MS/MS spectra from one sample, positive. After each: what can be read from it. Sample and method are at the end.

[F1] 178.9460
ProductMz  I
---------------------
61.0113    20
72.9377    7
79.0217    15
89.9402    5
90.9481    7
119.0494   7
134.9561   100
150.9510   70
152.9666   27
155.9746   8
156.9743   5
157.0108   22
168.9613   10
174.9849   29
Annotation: Likely inorganic or metal-containing ion. Estimated probability 0.80. Eluted at 2.0 min.

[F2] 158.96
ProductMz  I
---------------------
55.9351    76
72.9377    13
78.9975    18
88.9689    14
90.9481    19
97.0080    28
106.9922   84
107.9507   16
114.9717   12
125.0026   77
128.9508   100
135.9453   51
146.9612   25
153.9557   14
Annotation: Likely inorganic or metal-containing ion. Estimated probability 0.80. Eluted at 2.0 min.

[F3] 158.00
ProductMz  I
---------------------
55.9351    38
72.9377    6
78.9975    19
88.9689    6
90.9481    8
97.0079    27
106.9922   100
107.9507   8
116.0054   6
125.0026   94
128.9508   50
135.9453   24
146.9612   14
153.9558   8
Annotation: Likely inorganic or metal-containing ion. Estimated probability 0.80. Eluted at 2.0 min.

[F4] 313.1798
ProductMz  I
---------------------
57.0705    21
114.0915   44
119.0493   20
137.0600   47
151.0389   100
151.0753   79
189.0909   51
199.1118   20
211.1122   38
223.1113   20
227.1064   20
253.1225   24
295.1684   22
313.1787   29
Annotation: By mass alone: 114.0915 C6H12NO+, 57.0705 C4H9+. Eluted at 2.0 min.

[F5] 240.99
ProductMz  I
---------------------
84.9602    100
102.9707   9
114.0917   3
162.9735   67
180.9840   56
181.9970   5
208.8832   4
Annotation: Likely inorganic or metal-containing ion. Estimated probability 0.80. Eluted at 2.0 min.

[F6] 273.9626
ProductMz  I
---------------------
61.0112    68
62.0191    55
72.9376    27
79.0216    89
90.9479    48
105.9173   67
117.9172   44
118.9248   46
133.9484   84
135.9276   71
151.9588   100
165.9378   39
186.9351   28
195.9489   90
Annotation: Likely inorganic or metal-containing ion. Estimated probability 0.80. Eluted at 2.0 min.

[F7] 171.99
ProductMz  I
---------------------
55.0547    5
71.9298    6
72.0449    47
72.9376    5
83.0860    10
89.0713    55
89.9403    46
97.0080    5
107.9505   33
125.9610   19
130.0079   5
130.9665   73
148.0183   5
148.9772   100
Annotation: Likely inorganic or metal-containing ion. Estimated probability 0.80. Eluted at 2.0 min.

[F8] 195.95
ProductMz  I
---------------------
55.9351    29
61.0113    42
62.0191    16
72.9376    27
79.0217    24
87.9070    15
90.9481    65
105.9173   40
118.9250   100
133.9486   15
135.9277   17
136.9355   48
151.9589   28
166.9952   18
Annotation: Likely inorganic or metal-containing ion. Estimated probability 0.80. Eluted at 2.0 min.

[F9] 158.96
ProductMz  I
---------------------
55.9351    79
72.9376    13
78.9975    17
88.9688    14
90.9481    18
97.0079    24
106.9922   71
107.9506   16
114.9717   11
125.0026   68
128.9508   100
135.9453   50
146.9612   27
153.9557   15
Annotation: Likely inorganic or metal-containing ion. Estimated probability 0.80. Eluted at 2.1 min.

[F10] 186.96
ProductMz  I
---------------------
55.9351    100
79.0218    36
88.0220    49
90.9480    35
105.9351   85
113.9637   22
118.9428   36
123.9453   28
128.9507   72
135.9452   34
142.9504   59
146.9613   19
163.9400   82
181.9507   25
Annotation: Likely inorganic or metal-containing ion. Estimated probability 0.80. Eluted at 2.1 min.

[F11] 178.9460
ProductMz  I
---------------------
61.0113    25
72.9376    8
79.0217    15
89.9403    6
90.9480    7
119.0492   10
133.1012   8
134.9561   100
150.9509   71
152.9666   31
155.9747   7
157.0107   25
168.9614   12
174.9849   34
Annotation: Likely inorganic or metal-containing ion. Estimated probability 0.80. Eluted at 2.1 min.

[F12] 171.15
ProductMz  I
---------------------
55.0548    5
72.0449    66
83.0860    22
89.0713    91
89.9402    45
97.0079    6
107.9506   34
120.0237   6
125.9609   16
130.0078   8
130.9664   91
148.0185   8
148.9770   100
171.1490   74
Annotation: By mass alone: 89.0713 C3H9N2O+, 83.0860 C6H11+, 72.0449 C3H6NO+, 55.0548 C4H7+. Eluted at 2.1 min.

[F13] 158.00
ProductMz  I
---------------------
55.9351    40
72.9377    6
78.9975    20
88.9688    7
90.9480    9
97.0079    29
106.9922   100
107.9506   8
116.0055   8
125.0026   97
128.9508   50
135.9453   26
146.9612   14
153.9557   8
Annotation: Likely inorganic or metal-containing ion. Estimated probability 0.80. Eluted at 2.1 min.

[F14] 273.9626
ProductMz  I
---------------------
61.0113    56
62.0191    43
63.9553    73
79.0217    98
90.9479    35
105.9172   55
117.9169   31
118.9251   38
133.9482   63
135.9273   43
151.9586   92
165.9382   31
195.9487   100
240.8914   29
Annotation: Likely inorganic or metal-containing ion. Estimated probability 0.80. Eluted at 2.1 min.

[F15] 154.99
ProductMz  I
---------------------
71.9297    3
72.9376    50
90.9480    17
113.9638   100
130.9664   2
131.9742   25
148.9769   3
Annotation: Likely inorganic or metal-containing ion. Estimated probability 0.80. Eluted at 2.1 min.

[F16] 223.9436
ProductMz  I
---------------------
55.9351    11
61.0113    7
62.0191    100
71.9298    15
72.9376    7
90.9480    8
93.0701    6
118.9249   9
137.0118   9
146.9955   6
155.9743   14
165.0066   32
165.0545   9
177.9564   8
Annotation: Likely inorganic or metal-containing ion. Estimated probability 0.80. Eluted at 2.1 min.

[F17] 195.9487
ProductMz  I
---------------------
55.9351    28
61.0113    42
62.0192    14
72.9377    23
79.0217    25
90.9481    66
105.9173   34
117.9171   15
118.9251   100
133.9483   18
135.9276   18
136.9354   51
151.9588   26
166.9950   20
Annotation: Likely inorganic or metal-containing ion. Estimated probability 0.80. Eluted at 2.1 min.

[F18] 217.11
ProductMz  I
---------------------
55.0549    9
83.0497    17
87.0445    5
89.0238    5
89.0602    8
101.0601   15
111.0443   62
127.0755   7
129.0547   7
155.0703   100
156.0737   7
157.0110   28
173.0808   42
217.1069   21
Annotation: By mass alone: 83.0497 C5H7O+, 55.0549 C4H7+. Eluted at 2.1 min.

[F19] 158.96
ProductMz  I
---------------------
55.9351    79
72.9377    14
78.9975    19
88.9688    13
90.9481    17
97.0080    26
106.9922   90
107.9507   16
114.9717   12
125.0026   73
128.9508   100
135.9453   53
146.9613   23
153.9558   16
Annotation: Likely inorganic or metal-containing ion. Estimated probability 0.80. Eluted at 2.1 min.

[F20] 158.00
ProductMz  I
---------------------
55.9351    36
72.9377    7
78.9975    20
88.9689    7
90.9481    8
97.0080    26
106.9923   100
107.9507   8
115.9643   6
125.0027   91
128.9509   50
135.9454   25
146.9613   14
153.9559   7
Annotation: Likely inorganic or metal-containing ion. Estimated probability 0.80. Eluted at 2.1 min.

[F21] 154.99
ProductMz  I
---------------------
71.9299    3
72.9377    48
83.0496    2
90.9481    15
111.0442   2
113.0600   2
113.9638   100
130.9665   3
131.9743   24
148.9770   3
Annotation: Likely inorganic or metal-containing ion. Estimated probability 0.80. Eluted at 2.1 min.

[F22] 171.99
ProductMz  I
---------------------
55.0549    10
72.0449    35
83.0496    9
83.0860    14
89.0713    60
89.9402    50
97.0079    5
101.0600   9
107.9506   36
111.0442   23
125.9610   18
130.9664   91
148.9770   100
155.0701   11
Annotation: Likely inorganic or metal-containing ion. Estimated probability 0.80. Eluted at 2.2 min.

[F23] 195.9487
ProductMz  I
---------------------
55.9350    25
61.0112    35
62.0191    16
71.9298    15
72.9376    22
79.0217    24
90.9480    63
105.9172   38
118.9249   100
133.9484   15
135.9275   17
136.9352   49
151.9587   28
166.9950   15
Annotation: Likely inorganic or metal-containing ion. Estimated probability 0.80. Eluted at 2.2 min.

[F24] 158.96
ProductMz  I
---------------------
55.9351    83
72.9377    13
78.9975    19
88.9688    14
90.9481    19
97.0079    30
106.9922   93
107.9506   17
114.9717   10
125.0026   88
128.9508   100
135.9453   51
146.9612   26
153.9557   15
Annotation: Likely inorganic or metal-containing ion. Estimated probability 0.80. Eluted at 2.2 min.

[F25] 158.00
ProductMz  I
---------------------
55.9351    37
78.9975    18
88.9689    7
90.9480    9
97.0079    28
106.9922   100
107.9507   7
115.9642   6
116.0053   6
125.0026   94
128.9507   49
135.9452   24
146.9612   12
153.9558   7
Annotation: Likely inorganic or metal-containing ion. Estimated probability 0.80. Eluted at 2.2 min.

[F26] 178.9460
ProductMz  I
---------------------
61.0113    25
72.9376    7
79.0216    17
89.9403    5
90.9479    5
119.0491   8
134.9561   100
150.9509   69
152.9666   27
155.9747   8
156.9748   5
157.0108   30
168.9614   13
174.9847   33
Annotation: Likely inorganic or metal-containing ion. Estimated probability 0.80. Eluted at 2.2 min.

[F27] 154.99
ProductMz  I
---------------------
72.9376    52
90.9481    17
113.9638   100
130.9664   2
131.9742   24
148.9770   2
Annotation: Likely inorganic or metal-containing ion. Estimated probability 0.80. Eluted at 2.2 min.

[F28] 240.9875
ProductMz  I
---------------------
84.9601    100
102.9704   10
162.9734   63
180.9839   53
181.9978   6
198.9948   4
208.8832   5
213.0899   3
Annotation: Likely inorganic or metal-containing ion. Estimated probability 0.80. Eluted at 2.2 min.

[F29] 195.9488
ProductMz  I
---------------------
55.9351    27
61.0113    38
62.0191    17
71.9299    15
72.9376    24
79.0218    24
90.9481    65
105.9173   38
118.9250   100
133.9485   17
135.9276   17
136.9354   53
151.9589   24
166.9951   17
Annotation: Likely inorganic or metal-containing ion. Estimated probability 0.80. Eluted at 2.2 min.

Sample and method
Source: Euphorbiaceae
Instrument: Q-Exactive Plus
Preparation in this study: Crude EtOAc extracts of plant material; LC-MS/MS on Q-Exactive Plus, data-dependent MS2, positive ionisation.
Extract: ethyl acetate
Material: plant crude extract
Setting: New Caledonia
Method: Q-Exactive Plus, ddMS2, positive mode
Data set: New Caledonian Euphorbiaceae part2
Accession: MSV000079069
